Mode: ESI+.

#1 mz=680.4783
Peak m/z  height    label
203.121   11.8
439.201   25.0      C26H32O4P+
495.264   61.6      C30H40O4P+
496.267   34.4
496.324   12.7
551.330   81.7      C34H48O4P+
552.335   51.4
553.338   16.1
607.390   100.0     C38H56O4P+ loss of C4H11N
608.393   60.6
663.450   54.0      C42H64O4P+ loss of NH3
664.456   40.7
677.411   36.3
678.409   31.9
Annotation: [M+NH4]+ of C42H63O4P, probably Tris(2,4-di-tert-butylphenyl)phosphate, CC(C)(C)c1ccc(OP(=O)(Oc2ccc(C(C)(C)C)cc2C(C)(C)C)Oc2ccc(C(C)(C)C)cc2C(C)(C)C)c(C(C)(C)C)c1. Class: Organic phosphoric acids and derivatives. tR 768 s.
Chance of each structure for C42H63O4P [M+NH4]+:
- Tris(2,4-di-tert-butylphenyl)phosphate, CC(C)(C)c1ccc(OP(=O)(Oc2ccc(C(C)(C)C)cc2C(C)(C)C)Oc2ccc(C(C)(C)C)cc2C(C)(C)C)c(C(C)(C)C)c1 (0.76)
- none of these (0.24)

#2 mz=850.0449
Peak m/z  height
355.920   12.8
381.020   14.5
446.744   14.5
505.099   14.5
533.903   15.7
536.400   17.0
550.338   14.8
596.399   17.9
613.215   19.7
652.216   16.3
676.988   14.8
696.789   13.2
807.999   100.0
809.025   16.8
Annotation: Neutral losses: C3H6 to 807.999. Formula: undetermined. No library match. tR 825 s.

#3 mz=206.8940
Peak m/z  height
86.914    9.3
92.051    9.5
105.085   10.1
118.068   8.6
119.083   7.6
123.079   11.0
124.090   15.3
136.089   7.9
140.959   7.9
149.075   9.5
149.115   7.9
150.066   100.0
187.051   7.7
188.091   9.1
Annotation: Formula: undetermined. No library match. tR 789 s.

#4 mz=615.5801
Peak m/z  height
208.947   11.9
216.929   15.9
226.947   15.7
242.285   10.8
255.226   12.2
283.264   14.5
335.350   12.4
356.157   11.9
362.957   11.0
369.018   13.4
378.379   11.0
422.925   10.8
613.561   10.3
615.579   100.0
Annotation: Tentative composition C38H76N2NaO2+. This ion alone may not settle the call. tR 788 s.

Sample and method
Species named by the depositors: Homo sapiens
Acquired on: maXis
Preparation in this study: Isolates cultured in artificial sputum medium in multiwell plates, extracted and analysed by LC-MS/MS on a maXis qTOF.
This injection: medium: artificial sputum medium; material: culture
Title: CF Strains ASM Media
